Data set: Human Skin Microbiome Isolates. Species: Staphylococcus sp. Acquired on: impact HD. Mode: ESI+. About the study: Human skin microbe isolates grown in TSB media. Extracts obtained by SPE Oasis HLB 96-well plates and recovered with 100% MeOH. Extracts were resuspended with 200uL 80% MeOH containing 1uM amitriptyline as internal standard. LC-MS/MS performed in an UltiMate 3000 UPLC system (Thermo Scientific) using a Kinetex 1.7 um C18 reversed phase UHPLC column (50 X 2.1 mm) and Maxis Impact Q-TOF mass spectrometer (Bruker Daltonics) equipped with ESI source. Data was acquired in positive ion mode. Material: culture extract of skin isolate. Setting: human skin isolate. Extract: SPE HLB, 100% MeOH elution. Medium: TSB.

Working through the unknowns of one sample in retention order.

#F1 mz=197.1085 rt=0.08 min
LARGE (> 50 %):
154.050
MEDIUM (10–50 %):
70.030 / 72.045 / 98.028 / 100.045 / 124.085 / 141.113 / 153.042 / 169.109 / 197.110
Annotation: Formula: undetermined. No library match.

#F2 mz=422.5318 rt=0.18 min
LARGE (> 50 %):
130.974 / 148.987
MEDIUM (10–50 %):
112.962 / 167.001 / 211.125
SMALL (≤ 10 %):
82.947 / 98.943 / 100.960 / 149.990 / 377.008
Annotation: Reads as inorganic or metal-containing ion. Estimated probability 0.80.

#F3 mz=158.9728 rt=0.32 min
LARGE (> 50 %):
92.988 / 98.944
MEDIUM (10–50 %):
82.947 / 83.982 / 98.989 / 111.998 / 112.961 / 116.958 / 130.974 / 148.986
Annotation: Reads as inorganic or metal-containing ion. Estimated probability 0.80.

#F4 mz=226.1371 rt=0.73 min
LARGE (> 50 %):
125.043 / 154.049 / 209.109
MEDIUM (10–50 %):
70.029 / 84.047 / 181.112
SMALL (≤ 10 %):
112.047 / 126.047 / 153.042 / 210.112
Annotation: Mass differences fit NH3 to 209.109. Formula: undetermined. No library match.

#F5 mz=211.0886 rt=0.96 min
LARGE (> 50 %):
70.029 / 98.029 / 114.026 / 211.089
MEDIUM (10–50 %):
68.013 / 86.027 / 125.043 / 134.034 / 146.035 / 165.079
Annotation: Small ions: 68.013 C3H2NO+. Formula: undetermined. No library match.

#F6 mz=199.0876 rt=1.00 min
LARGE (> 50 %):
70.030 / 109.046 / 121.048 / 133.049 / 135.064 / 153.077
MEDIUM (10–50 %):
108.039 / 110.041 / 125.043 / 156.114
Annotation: Formula: undetermined. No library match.

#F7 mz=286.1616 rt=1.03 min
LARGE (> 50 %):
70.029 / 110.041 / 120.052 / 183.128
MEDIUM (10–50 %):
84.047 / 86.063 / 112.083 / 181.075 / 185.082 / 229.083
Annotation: Small ions: 70.029 C3H4NO+. Formula: undetermined. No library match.

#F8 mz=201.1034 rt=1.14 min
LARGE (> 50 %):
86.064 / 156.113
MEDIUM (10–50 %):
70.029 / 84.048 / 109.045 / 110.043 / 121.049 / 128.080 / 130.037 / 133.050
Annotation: Formula: undetermined. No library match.

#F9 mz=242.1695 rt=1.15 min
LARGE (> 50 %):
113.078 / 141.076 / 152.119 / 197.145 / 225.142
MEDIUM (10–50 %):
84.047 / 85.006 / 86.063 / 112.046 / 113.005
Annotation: Mass differences fit NH3 to 225.142. Small ions: 152.119 C8H14N3+. Formula: undetermined. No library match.

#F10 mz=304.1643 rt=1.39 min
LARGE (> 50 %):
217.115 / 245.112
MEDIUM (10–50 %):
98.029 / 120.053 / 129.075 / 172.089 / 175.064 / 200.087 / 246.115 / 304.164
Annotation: Probably not a sample metabolite as such: magnesium adduct ion, MgC14H29O3Cl+. Estimated probability 0.91.

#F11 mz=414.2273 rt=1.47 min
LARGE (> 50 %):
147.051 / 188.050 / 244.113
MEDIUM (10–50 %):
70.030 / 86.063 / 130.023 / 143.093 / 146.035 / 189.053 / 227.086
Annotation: Probably not a sample metabolite as such: magnesium adduct ion, MgC18H36N3O4S+. Estimated probability 0.63.

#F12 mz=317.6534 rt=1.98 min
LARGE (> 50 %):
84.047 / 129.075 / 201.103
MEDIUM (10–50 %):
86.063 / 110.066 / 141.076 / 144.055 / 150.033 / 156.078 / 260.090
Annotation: Formula: undetermined. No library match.

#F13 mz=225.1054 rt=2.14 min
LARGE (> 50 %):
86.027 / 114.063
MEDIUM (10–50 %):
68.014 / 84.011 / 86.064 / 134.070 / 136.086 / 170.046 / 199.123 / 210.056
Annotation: Formula: undetermined. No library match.

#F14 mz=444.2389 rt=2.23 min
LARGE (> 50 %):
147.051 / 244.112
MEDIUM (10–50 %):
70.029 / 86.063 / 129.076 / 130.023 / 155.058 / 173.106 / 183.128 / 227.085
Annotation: Small ions: 70.029 C3H4NO+. Formula: undetermined. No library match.

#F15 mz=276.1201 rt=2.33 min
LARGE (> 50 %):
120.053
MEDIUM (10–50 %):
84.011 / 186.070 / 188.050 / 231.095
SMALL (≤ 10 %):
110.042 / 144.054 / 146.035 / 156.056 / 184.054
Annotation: Formula: undetermined. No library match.

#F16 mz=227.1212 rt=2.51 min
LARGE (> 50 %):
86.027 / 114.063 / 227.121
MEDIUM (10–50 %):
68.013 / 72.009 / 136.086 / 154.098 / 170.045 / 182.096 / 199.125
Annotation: Possibly a dimer of the ion at 114.063. Mass differences fit CO to 199.125. Small ions: 68.013 C3H2NO+. Formula: undetermined. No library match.

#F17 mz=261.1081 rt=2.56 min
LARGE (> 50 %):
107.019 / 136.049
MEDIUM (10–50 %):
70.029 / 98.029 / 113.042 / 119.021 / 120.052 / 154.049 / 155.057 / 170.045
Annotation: Mass differences fit C3H9NO2 to 170.045. Small ions: 170.045 C7H8NO4+. Formula: undetermined. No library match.

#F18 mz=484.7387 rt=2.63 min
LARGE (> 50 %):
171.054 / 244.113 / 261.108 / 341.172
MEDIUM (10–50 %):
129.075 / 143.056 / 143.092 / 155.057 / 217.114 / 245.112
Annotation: Small ions: 143.092 C5H11N4O+. Formula: undetermined. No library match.

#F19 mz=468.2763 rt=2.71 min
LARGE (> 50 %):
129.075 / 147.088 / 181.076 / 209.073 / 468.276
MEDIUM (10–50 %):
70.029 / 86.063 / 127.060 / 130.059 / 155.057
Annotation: Formula: undetermined. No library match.

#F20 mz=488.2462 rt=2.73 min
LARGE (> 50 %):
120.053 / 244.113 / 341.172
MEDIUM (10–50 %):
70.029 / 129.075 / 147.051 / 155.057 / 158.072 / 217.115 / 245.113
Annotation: Formula: undetermined. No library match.

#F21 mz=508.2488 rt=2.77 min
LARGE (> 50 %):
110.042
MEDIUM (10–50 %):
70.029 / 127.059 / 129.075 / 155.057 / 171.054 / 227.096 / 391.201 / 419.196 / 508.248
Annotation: Small ions: 70.029 C3H4NO+. Formula: undetermined. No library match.

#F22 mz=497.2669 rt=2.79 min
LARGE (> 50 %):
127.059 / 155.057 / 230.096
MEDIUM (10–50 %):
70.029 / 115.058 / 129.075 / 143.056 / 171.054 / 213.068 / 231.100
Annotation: Formula: undetermined. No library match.

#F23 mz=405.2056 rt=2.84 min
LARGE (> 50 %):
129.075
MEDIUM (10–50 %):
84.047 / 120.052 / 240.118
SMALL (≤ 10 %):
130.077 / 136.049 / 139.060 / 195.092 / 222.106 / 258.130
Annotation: Probably not a sample metabolite as such: magnesium adduct ion, MgC14H34N2O8Na+. Estimated probability 0.58.

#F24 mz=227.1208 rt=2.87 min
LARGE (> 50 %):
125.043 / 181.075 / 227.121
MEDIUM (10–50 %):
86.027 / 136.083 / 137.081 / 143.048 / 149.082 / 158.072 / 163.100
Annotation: Formula: undetermined. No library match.

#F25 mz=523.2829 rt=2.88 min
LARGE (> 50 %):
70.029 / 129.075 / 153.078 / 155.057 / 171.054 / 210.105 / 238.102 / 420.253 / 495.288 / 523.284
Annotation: Mass differences fit CO to 495.288. Small ions: 153.078 C6H9N4O+, 70.029 C3H4NO+. Formula: undetermined. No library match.

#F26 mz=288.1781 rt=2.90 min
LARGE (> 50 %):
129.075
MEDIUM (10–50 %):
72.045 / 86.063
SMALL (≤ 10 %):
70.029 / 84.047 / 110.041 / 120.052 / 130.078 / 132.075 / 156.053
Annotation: Probably not a sample metabolite as such: magnesium adduct ion, MgC13H28O5+. Estimated probability 0.64.

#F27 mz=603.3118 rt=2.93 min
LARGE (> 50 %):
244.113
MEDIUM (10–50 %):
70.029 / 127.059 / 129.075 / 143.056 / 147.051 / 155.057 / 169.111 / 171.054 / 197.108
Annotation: Small ions: 70.029 C3H4NO+. Formula: undetermined. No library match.

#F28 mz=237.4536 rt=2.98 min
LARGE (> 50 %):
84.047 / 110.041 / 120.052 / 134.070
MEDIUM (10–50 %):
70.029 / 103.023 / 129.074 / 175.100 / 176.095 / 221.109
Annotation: Formula: undetermined. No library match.

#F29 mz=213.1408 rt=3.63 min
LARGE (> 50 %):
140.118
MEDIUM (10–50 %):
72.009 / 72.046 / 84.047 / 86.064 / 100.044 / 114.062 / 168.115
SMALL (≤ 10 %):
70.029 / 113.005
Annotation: Formula: undetermined. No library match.

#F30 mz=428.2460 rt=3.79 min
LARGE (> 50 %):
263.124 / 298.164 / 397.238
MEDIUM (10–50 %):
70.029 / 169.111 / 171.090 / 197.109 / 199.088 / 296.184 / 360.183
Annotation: Mass differences fit C5H8 to 360.183. Small ions: 70.029 C3H4NO+. Formula: undetermined. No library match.

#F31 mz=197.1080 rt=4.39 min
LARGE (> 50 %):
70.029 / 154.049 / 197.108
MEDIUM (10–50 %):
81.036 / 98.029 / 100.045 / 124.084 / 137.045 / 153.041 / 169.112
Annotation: Formula: undetermined. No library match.

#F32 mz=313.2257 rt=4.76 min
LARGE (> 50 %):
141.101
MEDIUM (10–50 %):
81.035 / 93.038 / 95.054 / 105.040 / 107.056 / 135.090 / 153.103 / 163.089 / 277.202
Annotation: Formula: undetermined. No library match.

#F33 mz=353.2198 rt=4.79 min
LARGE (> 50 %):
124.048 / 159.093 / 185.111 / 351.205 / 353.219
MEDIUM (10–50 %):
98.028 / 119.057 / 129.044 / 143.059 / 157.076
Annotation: Small ions: 157.076 C10H9N2+. Formula: undetermined. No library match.

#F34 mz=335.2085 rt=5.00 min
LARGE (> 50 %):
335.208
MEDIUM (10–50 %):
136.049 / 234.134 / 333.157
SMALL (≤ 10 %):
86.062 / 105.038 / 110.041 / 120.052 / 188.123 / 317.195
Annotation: Formula: undetermined. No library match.
